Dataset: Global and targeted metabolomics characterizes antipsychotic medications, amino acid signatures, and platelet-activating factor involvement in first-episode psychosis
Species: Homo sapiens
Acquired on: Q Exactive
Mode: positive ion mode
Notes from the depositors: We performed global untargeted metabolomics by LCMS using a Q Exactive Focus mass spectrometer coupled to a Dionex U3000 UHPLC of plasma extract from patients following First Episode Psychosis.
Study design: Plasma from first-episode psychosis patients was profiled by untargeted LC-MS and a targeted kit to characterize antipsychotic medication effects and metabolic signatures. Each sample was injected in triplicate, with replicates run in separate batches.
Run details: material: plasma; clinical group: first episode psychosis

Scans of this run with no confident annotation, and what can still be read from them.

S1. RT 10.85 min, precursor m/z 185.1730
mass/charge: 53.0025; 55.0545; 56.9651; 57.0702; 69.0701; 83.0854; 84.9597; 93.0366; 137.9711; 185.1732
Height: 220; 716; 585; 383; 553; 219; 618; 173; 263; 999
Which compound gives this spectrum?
Best ion formula, uncertain: C11H22NO+. The selected precursor is its M+1 isotope peak. (p = 0.63)

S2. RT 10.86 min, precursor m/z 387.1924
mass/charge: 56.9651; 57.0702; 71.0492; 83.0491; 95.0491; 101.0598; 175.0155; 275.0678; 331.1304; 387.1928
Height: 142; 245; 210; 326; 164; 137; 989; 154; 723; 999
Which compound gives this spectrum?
Best ion formula, uncertain: C21H27N2O5+. (p = 0.75).
Annotated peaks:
- m/z 57.0702 C4H9+
- m/z 71.0492 C4H7O+
- m/z 83.0491 C5H7O+
- m/z 95.0491 C6H7O+
- m/z 101.0598 C5H9O2+
- m/z 275.0678 C13H11N2O5+
- m/z 331.1304 C17H19N2O5+ loss of C4H8
- m/z 387.1928 precursor

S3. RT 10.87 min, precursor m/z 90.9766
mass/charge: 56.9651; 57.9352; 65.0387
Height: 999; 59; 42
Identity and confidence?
Reads as inorganic or metal-containing ion. (p = 0.80)

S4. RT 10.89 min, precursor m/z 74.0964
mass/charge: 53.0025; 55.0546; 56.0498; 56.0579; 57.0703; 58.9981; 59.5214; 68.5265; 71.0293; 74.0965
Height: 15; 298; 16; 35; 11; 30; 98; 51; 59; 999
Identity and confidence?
Best ion formula, uncertain: C4H12N+.

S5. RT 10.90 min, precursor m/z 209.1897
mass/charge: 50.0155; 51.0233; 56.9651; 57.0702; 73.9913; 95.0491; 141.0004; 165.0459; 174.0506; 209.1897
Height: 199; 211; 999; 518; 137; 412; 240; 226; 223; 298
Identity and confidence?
Ion C14H25O+, likely [M+H]+ of C14H24O; structure open.

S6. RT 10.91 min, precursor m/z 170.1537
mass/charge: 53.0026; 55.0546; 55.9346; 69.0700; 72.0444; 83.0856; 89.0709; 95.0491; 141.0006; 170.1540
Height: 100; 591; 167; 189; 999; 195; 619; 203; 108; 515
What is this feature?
Ion C10H20NO+, likely [M+H]+ of C10H19NO; structure open. (p = 0.80).
Annotated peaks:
- m/z 53.0026 C3HO+
- m/z 55.0546 C4H7+
- m/z 69.0700 C5H9+
- m/z 72.0444 C3H6NO+ loss of C7H14
- m/z 83.0856 C6H11+ loss of C4H9NO
- m/z 170.1540 precursor

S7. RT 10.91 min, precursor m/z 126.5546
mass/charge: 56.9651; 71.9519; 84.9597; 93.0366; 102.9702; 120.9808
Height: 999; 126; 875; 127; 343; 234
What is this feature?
Reads as inorganic or metal-containing ion. (p = 0.80)

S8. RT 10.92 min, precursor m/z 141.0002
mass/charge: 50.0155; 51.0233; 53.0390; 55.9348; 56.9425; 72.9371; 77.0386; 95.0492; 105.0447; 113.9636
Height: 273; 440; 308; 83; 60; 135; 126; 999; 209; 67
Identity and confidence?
The ion is C6H5O2S+. Much of the strong signal is not assigned to this ion.

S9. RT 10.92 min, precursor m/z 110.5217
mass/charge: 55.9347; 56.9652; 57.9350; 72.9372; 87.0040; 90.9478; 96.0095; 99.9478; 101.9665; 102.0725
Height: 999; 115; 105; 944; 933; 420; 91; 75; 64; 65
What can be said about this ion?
Reads as inorganic or metal-containing ion. (p = 0.80)

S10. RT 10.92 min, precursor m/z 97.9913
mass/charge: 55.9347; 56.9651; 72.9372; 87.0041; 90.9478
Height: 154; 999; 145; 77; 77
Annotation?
Reads as inorganic or metal-containing ion. (p = 0.80)

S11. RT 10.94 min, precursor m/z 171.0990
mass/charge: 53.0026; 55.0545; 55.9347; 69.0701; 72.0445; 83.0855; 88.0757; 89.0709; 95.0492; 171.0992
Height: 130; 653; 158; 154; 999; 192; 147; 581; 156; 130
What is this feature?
No annotation.

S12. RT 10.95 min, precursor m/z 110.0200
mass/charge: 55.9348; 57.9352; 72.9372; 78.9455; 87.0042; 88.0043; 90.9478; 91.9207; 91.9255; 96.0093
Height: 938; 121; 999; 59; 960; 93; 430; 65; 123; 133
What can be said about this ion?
Reads as inorganic or metal-containing ion. (p = 0.80)

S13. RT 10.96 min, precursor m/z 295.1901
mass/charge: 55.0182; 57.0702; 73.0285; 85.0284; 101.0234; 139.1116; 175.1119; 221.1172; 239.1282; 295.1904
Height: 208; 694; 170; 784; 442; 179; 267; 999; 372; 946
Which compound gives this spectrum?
Ion C17H27O4+, likely [M+H]+ of C17H26O4; structure open. (p = 0.86).
Annotated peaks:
- m/z 55.0182 C3H3O+
- m/z 57.0702 C4H9+
- m/z 73.0285 C3H5O2+
- m/z 85.0284 C4H5O2+
- m/z 101.0234 C4H5O3+
- m/z 139.1116 C9H15O+
- m/z 175.1119 C12H15O+
- m/z 221.1172 C13H17O3+ loss of C4H10O
- m/z 239.1282 C13H19O4+ loss of C4H8
- m/z 295.1904 precursor

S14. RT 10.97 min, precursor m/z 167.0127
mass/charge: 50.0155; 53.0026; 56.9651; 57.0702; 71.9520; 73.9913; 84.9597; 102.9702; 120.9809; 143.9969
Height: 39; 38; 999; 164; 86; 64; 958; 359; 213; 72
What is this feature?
Reads as inorganic or metal-containing ion. (p = 0.80)

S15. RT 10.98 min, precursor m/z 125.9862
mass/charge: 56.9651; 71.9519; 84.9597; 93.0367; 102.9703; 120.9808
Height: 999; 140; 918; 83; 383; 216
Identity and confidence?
Reads as inorganic or metal-containing ion. (p = 0.80)

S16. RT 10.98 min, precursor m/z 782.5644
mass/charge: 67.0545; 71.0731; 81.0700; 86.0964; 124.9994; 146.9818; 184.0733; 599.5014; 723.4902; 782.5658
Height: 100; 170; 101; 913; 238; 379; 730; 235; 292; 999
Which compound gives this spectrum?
Ion C42H82NNaO8P+, likely [M+Na]+ of C42H82NO8P; structure open. Likely class: Glycerophospholipids. (p = 0.72).
Annotated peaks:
- m/z 67.0545 C5H7+
- m/z 81.0700 C6H9+
- m/z 86.0964 C5H12N+
- m/z 146.9818 C2H5NaO4P+
- m/z 723.4902 C39H73NaO8P+ loss of C3H9N
- m/z 782.5658 precursor

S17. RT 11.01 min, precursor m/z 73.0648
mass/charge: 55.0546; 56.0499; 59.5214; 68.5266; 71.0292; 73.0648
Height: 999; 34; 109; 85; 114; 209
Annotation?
Ion C4H9O+, likely [M+H]+ of C4H8O; structure open. (p = 0.94).
Possible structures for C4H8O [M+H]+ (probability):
- 2-methylpropanal, CC(C)C=O 0.26
- Butanone, CCC(C)=O 0.14
- Butanal, CCCC=O 0.13
- Tetrahydrofuran, C1CCOC1 0.05
- something else 0.42
Annotated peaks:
- m/z 55.0546 C4H7+ loss of H2O
- m/z 73.0648 precursor

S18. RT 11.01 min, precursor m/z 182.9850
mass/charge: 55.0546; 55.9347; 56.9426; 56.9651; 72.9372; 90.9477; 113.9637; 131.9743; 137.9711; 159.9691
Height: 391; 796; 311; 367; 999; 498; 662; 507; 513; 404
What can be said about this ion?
Reads as inorganic or metal-containing ion. (p = 0.80)

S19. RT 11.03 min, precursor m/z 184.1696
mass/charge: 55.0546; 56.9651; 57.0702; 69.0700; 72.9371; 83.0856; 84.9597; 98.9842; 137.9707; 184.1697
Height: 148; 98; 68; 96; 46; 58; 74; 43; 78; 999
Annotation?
Ion C11H22NO+, likely [M+H]+ of C11H21NO; structure open.

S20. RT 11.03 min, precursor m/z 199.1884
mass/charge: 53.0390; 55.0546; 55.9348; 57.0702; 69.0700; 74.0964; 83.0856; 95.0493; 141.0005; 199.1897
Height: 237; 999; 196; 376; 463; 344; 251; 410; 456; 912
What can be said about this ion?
Ion C12H24NO+, likely [M+H]+ of C12H23NO; structure open. The selected precursor is its M+1 isotope peak. (p = 0.92)

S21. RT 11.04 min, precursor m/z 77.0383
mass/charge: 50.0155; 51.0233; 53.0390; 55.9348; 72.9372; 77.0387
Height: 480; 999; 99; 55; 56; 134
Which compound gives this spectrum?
Best ion formula, uncertain: C6H5+. (p = 0.67).
Possible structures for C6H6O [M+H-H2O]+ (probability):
- Phenol, Oc1ccccc1 0.40
- something else 0.60
Annotated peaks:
- m/z 50.0155 C4H2+•
- m/z 51.0233 C4H3+ loss of C2H2
- m/z 77.0387 precursor

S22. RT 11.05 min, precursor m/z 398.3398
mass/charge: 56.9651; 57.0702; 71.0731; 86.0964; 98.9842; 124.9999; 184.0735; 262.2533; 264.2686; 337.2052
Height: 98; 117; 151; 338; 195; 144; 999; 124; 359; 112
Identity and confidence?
Fragments with one fitting formula: 86.0964 C5H12N+, 57.0702 C4H9+.

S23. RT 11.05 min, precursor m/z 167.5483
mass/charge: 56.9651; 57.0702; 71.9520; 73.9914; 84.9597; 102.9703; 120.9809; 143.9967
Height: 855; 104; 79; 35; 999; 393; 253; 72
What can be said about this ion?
Reads as inorganic or metal-containing ion. (p = 0.80)

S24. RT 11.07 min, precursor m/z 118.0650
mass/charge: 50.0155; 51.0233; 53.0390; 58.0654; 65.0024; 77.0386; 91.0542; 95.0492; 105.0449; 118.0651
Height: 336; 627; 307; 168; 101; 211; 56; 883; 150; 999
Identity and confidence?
The ion is C8H8N+. (p = 0.99).
Annotated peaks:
- m/z 50.0155 C4H2+•
- m/z 51.0233 C4H3+ loss of C4H5N
- m/z 53.0390 C4H5+ loss of C4H3N
- m/z 77.0386 C6H5+ loss of C2H3N
- m/z 91.0542 C7H7+ loss of HCN
- m/z 118.0651 precursor

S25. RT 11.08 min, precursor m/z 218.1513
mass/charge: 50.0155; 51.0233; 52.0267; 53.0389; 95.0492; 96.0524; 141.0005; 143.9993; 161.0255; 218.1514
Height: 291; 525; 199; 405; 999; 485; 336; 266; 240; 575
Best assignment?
Best ion formula, uncertain: C12H21NNaO+. This ion alone may not settle the call. (p = 0.87).
Annotated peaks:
- m/z 50.0155 C4H2+•
- m/z 51.0233 C4H3+
- m/z 53.0389 C4H5+
- m/z 95.0492 C6H7O+
- m/z 218.1514 precursor

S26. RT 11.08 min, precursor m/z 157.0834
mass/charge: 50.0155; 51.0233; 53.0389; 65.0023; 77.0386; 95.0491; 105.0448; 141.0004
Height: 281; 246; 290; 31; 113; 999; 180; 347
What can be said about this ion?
Unassigned.

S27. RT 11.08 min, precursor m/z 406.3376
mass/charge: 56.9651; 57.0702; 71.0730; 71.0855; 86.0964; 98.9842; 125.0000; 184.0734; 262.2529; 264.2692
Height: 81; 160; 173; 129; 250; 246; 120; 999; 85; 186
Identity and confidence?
Fragments with one fitting formula: 86.0964 C5H12N+, 71.0855 C5H11+, 57.0702 C4H9+.

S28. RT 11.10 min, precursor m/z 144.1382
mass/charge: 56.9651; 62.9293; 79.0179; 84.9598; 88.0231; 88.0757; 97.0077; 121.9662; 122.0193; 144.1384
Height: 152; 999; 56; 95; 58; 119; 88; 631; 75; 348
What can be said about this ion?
Ion C8H18NO+, likely [M+H]+ of C8H17NO; structure open. Much of the strong signal is not assigned to this ion.

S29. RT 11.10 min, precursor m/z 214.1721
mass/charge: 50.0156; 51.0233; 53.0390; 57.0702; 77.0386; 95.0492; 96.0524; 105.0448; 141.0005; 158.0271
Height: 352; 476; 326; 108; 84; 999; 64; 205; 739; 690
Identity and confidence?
Unknown.

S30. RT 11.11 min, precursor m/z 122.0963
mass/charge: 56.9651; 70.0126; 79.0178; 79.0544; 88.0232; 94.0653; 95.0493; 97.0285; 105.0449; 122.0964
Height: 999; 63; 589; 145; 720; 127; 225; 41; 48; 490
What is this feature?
Ion C8H12N+, likely [M+H]+ of C8H11N; structure open. Much of the strong signal is not assigned to this ion.

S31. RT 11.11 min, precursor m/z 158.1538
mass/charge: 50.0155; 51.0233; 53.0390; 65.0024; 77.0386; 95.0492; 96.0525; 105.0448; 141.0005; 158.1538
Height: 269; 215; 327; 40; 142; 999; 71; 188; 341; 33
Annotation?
Best ion formula, uncertain: C9H20NO+. This spectrum alone may not be enough to confirm it. Much of the strong signal is not assigned to this ion.

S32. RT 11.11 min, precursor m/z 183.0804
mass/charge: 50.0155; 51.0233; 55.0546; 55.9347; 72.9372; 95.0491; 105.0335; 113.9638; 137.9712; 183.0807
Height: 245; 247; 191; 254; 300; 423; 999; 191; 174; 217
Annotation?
Tentatively Benzophenone, O=C(c1ccccc1)c1ccccc1 (C13H10O, [M+H]+). (p = 0.53).
Possible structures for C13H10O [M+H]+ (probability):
- Benzophenone, O=C(c1ccccc1)c1ccccc1 0.53
- 1-phenylhepta-3,5-diyn-1-one, CC#CC#CCC(=O)c1ccccc1 0.07
- something else 0.40
Annotated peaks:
- m/z 50.0155 C4H2+•
- m/z 51.0233 C4H3+
- m/z 95.0491 C6H7O+ loss of C7H4
- m/z 105.0335 C7H5O+ loss of C6H6
- m/z 183.0807 precursor

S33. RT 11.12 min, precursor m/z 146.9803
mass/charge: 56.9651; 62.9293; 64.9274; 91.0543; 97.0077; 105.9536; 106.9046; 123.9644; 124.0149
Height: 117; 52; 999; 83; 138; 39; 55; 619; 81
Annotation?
Reads as inorganic or metal-containing ion. (p = 0.80)

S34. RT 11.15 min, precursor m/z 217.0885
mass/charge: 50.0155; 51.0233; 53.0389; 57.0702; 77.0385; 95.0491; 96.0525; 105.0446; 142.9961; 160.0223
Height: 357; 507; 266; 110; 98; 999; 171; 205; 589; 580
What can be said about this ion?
Fragments with one fitting formula: 57.0702 C4H9+, 53.0389 C4H5+, 51.0233 C4H3+.
